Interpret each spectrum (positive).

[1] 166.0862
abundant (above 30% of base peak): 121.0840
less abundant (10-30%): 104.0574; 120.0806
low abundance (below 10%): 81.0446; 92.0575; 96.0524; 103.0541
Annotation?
The ion is C9H12NO2+. Some main peaks are unassigned, so the spectrum may be mixed. Elutes at 12.1 min.

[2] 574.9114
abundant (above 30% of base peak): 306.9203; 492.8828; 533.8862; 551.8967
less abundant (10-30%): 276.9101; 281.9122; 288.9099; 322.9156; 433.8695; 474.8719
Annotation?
Likely inorganic or metal-containing ion. Elutes at 11.3 min.

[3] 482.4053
abundant (above 30% of base peak): 89.0596; 133.0859; 283.1754 [C12H27O7+]
less abundant (10-30%): 177.1122
low abundance (below 10%): 195.1226 [C8H19O5+]; 465.3802
What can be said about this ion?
C25H56NO7+; most likely C25H52O7 as [M+NH4]+. No structure assigned. Class: Organooxygen compounds. Elutes at 12.7 min.
Ranked candidates for C25H52O7 [M+NH4]+: CCCCCCCCCCCCCOCCOCCOCCOCCOCCOCCO, p=27%; CCCCCCCCCCCC(C)OCCOCCOCCOCCOCCOCCO (in silico), p=8%; other, p=65%

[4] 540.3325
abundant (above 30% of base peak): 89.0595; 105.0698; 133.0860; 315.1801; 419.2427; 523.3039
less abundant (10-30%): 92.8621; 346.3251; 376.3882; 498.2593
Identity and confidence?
Small ions: 133.0860 C6H13O3+, 105.0698 C8H9+, 89.0595 C4H9O2+. Commonly read as 133.0860 (polyethylene glycol unit), 89.0595 (polyethylene glycol unit), though other structures fit. Elutes at 11.6 min.

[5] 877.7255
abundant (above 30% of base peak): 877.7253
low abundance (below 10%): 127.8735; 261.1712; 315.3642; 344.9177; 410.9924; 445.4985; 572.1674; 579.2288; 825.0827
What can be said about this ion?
Best ion formula, uncertain: C55H98NaO6+. This scan alone may not settle the call. Elutes at 13.1 min.

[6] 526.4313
abundant (above 30% of base peak): 89.0596; 133.0858; 327.2011 [C14H31O8+]
less abundant (10-30%): 177.1122; 509.4037 [C27H57O8+ loss of NH3]; 526.4321 [C27H60NO8+ (precursor)]
low abundance (below 10%): 71.0567; 96.9951; 221.1388; 283.1763
What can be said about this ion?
C27H60NO8+; most likely C27H56O8 as [M+NH4]+. No structure assigned. Class: Organooxygen compounds. Elutes at 12.8 min.

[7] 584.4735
abundant (above 30% of base peak): 133.0854 [C6H13O3+]; 344.8157; 371.2264 [C16H35O9+]; 567.4465 [C30H63O9+ loss of NH3]; 584.4708 [C30H66NO9+ (precursor)]
less abundant (10-30%): 275.0066; 308.1142; 440.6660
Best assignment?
Best ion formula, uncertain: C30H66NO9+. Elutes at 12.3 min.
Ranked candidates for C30H62O9 [M+NH4]+: CCCCCCCCCCCCCCOCCOCCOCCOCCOCCOCCOCCOCCO, p=46%; other, p=54%

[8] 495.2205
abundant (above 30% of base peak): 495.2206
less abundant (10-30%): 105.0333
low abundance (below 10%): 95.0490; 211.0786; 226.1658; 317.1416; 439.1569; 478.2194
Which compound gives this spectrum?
Precursor loses C4H8 to 439.1569. Small ions: 95.0490 C6H7O+. Elutes at 10.9 min.

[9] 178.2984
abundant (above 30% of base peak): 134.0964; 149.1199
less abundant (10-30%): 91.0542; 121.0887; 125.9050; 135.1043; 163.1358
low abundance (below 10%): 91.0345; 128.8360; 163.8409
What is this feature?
Unassigned. Elutes at 13.5 min.

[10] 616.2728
abundant (above 30% of base peak): 105.0334 [C7H5O+]
less abundant (10-30%): 95.0490 [C6H7O+]; 421.1469 [C25H25O4S+]; 477.2094 [C29H33O4S+]; 543.1832 [C32H31O6S+ loss of C4H11N]; 599.2456 [C36H39O6S+ loss of NH3]
low abundance (below 10%): 243.0474 [C14H11O2S+]; 299.1101; 469.1110; 487.1212 [C28H23O6S+]
Identity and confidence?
C36H42NO6S+; most likely C36H38O6S as [M+NH4]+. No structure assigned. Class: Depsides and depsidones. Elutes at 13.2 min.

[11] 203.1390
abundant (above 30% of base peak): 86.0962 [C5H12N+]
less abundant (10-30%): 132.1017 [C6H14NO2+ loss of C3H5NO]
low abundance (below 10%): 69.0698 [C5H9+]; 135.0643; 188.9795
Best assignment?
C9H19N2O3+; most likely C9H18N2O3 as [M+H]+. No structure assigned. Class: Carboxylic acids and derivatives. Elutes at 11.0 min.
Ranked candidates for C9H18N2O3 [M+H]+: Ala-Ile, CCC(C)C(NC(=O)C(C)N)C(=O)O, p=30%; Leu-ala, CC(C)CC(N)C(=O)NC(C)C(=O)O, p=6%; Ala-Leu, CC(C)CC(NC(=O)C(C)N)C(=O)O, p=5%; 2-(3-aminopropanoylamino)-3-methylpentanoic acid, CCC(C)C(NC(=O)CCN)C(=O)O, p=3%; other, p=56%

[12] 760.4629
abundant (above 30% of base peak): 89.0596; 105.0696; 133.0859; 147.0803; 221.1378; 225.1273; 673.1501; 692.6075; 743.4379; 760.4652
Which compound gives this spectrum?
Small ions: 133.0859 C6H13O3+, 105.0696 C8H9+, 89.0596 C4H9O2+. Commonly read as 133.0859 (polyethylene glycol unit), 89.0596 (polyethylene glycol unit), though other structures fit. Elutes at 11.5 min.

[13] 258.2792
abundant (above 30% of base peak): 58.0651 [C3H8N+]; 258.2794 [C16H36NO+ (precursor)]
low abundance (below 10%): 62.0599 [C2H8NO+]; 65.9223; 96.9146; 187.2068
What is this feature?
C16H36NO+; most likely C16H35NO as [M+H]+. No structure assigned. Elutes at 10.9 min.

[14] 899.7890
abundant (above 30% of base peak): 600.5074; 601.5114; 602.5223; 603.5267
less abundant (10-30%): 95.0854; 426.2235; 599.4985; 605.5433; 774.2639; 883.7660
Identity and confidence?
The ion is C57H104NO6+. The selected precursor is its M+1 isotope peak. Elutes at 13.5 min.

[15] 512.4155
abundant (above 30% of base peak): 89.0595 [C4H9O2+]; 133.0858 [C6H13O3+]; 327.2012 [C14H31O8+]; 495.3892 [C26H55O8+ loss of NH3]
less abundant (10-30%): 71.0854 [C5H11+]; 85.1011 [C6H13+]; 177.1120 [C8H17O4+]; 257.2476 [C16H33O2+]; 301.2734; 512.4139 [C26H58NO8+ (precursor)]
Which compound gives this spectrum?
Tentatively Dodecylheptaglycol, CCCCCCCCCCCCOCCOCCOCCOCCOCCOCCOCCO or a related isomer (C26H54O8, [M+NH4]+). Class: Organooxygen compounds. Elutes at 12.4 min.
Ranked candidates for C26H54O8 [M+NH4]+: Dodecylheptaglycol, CCCCCCCCCCCCOCCOCCOCCOCCOCCOCCOCCO, p=41%; other, p=59%

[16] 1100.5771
abundant (above 30% of base peak): 594.3239; 1100.5752 [C55H78N11O13+ (precursor)]
less abundant (10-30%): 337.2229; 365.2184; 838.4429; 871.4693
low abundance (below 10%): 155.0814 [C7H11N2O2+]; 183.1490 [C10H19N2O+]; 230.1135 [C9H16N3O4+]; 1031.2877
What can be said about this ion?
The ion is C55H78N11O13+. Class: Carboxylic acids and derivatives. Elutes at 13.5 min.

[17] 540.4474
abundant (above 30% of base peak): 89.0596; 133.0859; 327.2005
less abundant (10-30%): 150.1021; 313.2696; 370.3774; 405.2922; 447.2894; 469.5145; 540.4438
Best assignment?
Small ions: 150.1021 C8H12N3+, 133.0859 C6H13O3+, 89.0596 C4H9O2+. Commonly read as 133.0859 (polyethylene glycol unit), 89.0596 (polyethylene glycol unit), though other structures fit. Elutes at 13.2 min.

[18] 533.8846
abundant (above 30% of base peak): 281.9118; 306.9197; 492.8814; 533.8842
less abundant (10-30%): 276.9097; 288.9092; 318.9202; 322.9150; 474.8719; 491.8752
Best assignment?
Likely inorganic or metal-containing ion. Elutes at 12.2 min.

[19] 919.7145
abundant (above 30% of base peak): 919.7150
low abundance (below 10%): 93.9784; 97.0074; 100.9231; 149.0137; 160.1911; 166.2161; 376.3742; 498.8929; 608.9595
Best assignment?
The ion is C57H100KO6+. Another ion of the same compound would help confirm this. Elutes at 13.4 min.

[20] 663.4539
abundant (above 30% of base peak): 327.0775 [C18H16O4P+]; 439.2022 [C26H32O4P+]; 495.2653 [C30H40O4P+]; 551.3276 [C34H48O4P+]; 607.3903 [C38H56O4P+ loss of C4H8]; 663.4536 [C42H64O4P+ (precursor)]
less abundant (10-30%): 219.8475; 225.9195; 383.1396 [C22H24O4P+]; 597.3368
Which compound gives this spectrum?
Tentatively Tris(2,4-di-tert-butylphenyl)phosphate, CC(C)(C)c1ccc(OP(=O)(Oc2ccc(C(C)(C)C)cc2C(C)(C)C)Oc2ccc(C(C)(C)C)cc2C(C)(C)C)c(C(C)(C)C)c1 or a related isomer (C42H63O4P, [M+H]+). Elutes at 12.6 min.
Ranked candidates for C42H63O4P [M+H]+: Tris(2,4-di-tert-butylphenyl)phosphate, CC(C)(C)c1ccc(OP(=O)(Oc2ccc(C(C)(C)C)cc2C(C)(C)C)Oc2ccc(C(C)(C)C)cc2C(C)(C)C)c(C(C)(C)C)c1, p=37%; tris(3,5-ditert-butylphenyl) phosphate, CC(C)(C)c1cc(OP(=O)(Oc2cc(C(C)(C)C)cc(C(C)(C)C)c2)Oc2cc(C(C)(C)C)cc(C(C)(C)C)c2)cc(C(C)(C)C)c1, p=4%; other, p=59%

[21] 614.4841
abundant (above 30% of base peak): 89.0595 [C4H9O2+]; 133.0860 [C6H13O3+]; 415.2537 [C18H39O10+]
less abundant (10-30%): 92.0005; 100.1122; 177.1125 [C8H17O4+]; 280.9727; 299.7247; 323.7311; 483.1438
What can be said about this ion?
Best ion formula, uncertain: C31H68NO10+. Elutes at 12.8 min.

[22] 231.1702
abundant (above 30% of base peak): 72.0806 [C4H10N+]; 86.0963 [C5H12N+]
low abundance (below 10%): 55.0542 [C4H7+]; 69.0697 [C5H9+]; 231.1698 [C11H23N2O3+ (precursor)]
Annotation?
Tentatively H-Ile-Val-OH, CCC(C)C(N)C(=O)NC(C(=O)O)C(C)C or a related isomer (C11H22N2O3, [M+H]+). Class: Carboxylic acids and derivatives. Elutes at 13.4 min.
Ranked candidates for C11H22N2O3 [M+H]+: H-Ile-Val-OH, CCC(C)C(N)C(=O)NC(C(=O)O)C(C)C, p=29%; Leucylvaline, CC(C)CC(N)C(=O)NC(C(=O)O)C(C)C, p=6%; other, p=65%

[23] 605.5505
abundant (above 30% of base peak): 605.5508 [C39H73O4+ (precursor)]
low abundance (below 10%): 81.0697 [C6H9+]; 83.0855 [C6H11+]; 85.1011 [C6H13+]; 95.0854 [C7H11+]; 97.1012 [C7H13+]; 109.1009 [C8H13+]; 111.1167 [C8H15+]; 121.1010 [C9H13+]; 123.1165 [C9H15+]
Which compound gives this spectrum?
Best ion formula, uncertain: C39H73O4+. Elutes at 13.5 min.

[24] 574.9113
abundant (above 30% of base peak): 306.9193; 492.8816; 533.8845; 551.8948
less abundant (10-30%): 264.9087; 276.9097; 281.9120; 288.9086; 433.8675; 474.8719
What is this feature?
Likely inorganic or metal-containing ion. Elutes at 12.2 min.

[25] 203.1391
abundant (above 30% of base peak): 86.0963 [C5H12N+]
less abundant (10-30%): 132.1017 [C6H14NO2+ loss of C3H5NO]
low abundance (below 10%): 72.9846; 203.1396 [C9H19N2O3+ (precursor)]
What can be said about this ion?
C9H19N2O3+; most likely C9H18N2O3 as [M+H]+. No structure assigned. Class: Carboxylic acids and derivatives. Elutes at 11.8 min.
Ranked candidates for C9H18N2O3 [M+H]+: Ala-Leu, CC(C)CC(NC(=O)C(C)N)C(=O)O, p=36%; Ala-Ile, CCC(C)C(NC(=O)C(C)N)C(=O)O, p=5%; Leu-ala, CC(C)CC(N)C(=O)NC(C)C(=O)O, p=4%; other, p=55%

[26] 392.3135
abundant (above 30% of base peak): 392.3142 [C22H43NNaO3+ (precursor)]
less abundant (10-30%): 236.1622 [C12H23NNaO2+]
low abundance (below 10%): 147.0127; 250.1780 [C13H25NNaO2+]; 266.9449; 324.6962
What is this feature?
Best ion formula, uncertain: C22H43NNaO3+. Elutes at 11.5 min.

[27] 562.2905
abundant (above 30% of base peak): 229.1548 [C11H21N2O3+]
less abundant (10-30%): 104.0527 [C4H10NS+]; 360.1957 [C16H30N3O4S+]
low abundance (below 10%): 185.0923 [C8H13N2O3+]; 203.1027; 316.1335; 562.2967 [C24H44N5O8S+ (precursor)]
Best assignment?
C24H44N5O8S+; most likely C24H43N5O8S as [M+H]+. No structure assigned. Elutes at 13.5 min.

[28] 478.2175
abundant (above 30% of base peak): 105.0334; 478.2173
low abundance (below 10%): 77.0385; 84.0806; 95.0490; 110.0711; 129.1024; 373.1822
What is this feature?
Small ions: 110.0711 C5H8N3+, 95.0490 C6H7O+, 84.0806 C5H10N+. Elutes at 12.7 min.

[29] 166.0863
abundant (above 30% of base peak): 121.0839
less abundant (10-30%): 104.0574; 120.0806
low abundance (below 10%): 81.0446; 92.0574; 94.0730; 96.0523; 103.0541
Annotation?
The ion is C9H12NO2+. Some main peaks are unassigned, so the spectrum may be mixed. Elutes at 12.8 min.

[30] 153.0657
abundant (above 30% of base peak): 92.0494 [C6H6N+ loss of CH3NO2]; 153.0660 [C7H9N2O2+ (precursor)]
less abundant (10-30%): 80.0494 [C5H6N+ loss of C2H3NO2]; 108.0443 [C6H6NO+ loss of CH3NO]; 110.0601 [C6H8NO+ loss of HNCO]; 126.0550 [C6H8NO2+ loss of HCN]
low abundance (below 10%): 53.0386 [C4H5+]; 84.0444 [C4H6NO+ loss of C3H3NO]; 96.0444 [C5H6NO+ loss of C2H3NO]; 135.0921
What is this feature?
[M+H]+ of C7H8N2O2, probably N1-Methyl-4-pyridone-3-carboxamide, Cn1ccc(=O)c(C(N)=O)c1. Class: Pyridines and derivatives. Elutes at 12.4 min.
Ranked candidates for C7H8N2O2 [M+H]+: N1-Methyl-4-pyridone-3-carboxamide, Cn1ccc(=O)c(C(N)=O)c1, p=76%; N1-Methyl-2-pyridone-5-carboxamide, Cn1cc(C(N)=O)ccc1=O, p=19%; other, p=5%

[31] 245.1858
abundant (above 30% of base peak): 86.0962 [C5H12N+]
less abundant (10-30%): 70.0650 [C4H8N+]
low abundance (below 10%): 62.9213; 69.0698 [C5H9+]; 73.0163; 120.0805 [C8H10N+]; 181.0974; 203.1280; 234.8904; 245.1865 [C12H25N2O3+ (precursor)]
What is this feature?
Tentatively H-Leu-Ile-OH, CCC(C)C(NC(=O)C(N)CC(C)C)C(=O)O or a related isomer (C12H24N2O3, [M+H]+). Class: Carboxylic acids and derivatives. Elutes at 12.5 min.

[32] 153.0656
abundant (above 30% of base peak): 92.0494 [C6H6N+ loss of CH3NO2]; 153.0660 [C7H9N2O2+ (precursor)]
less abundant (10-30%): 80.0494 [C5H6N+ loss of C2H3NO2]; 108.0444 [C6H6NO+ loss of CH3NO]; 110.0601 [C6H8NO+ loss of HNCO]; 126.0550 [C6H8NO2+ loss of HCN]
low abundance (below 10%): 53.0386 [C4H5+]; 78.0338 [C5H4N+ loss of C2H5NO2]; 122.0240 [C6H4NO2+ loss of CH5N]; 136.0396 [C7H6NO2+ loss of NH3]
Best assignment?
[M+H]+ of C7H8N2O2, probably N1-Methyl-4-pyridone-3-carboxamide, Cn1ccc(=O)c(C(N)=O)c1. Class: Pyridines and derivatives. Elutes at 11.7 min.
Ranked candidates for C7H8N2O2 [M+H]+: N1-Methyl-4-pyridone-3-carboxamide, Cn1ccc(=O)c(C(N)=O)c1, p=75%; N1-Methyl-2-pyridone-5-carboxamide, Cn1cc(C(N)=O)ccc1=O, p=19%; other, p=6%

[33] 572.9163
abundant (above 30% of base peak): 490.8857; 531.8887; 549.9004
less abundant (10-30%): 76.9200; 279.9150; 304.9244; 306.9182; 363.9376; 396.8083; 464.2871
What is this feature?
Likely inorganic or metal-containing ion. Elutes at 11.1 min.

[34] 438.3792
abundant (above 30% of base peak): 89.0596; 133.0859; 239.1492 [C10H23O6+]
low abundance (below 10%): 151.0965 [C6H15O4+]; 177.1123; 195.1230 [C8H19O5+]
Best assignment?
C23H52NO6+; most likely C23H48O6 as [M+NH4]+. No structure assigned. Class: Organooxygen compounds. Elutes at 12.7 min.
Ranked candidates for C23H48O6 [M+NH4]+: 2-[2-[2-[2-(2-tridecoxyethoxy)ethoxy]ethoxy]ethoxy]ethanol, CCCCCCCCCCCCCOCCOCCOCCOCCOCCO, p=20%; CCCCCCCCCCCC(C)OCCOCCOCCOCCOCCO (in silico), p=11%; other, p=69%

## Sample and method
Acquired on: Orbitrap Fusion Lumos
Preparation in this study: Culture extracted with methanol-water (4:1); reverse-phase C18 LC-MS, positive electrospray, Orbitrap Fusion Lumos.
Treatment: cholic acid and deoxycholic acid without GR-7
Material: culture
Run type: medium control
Extract: methanol-water (4:1)
Method: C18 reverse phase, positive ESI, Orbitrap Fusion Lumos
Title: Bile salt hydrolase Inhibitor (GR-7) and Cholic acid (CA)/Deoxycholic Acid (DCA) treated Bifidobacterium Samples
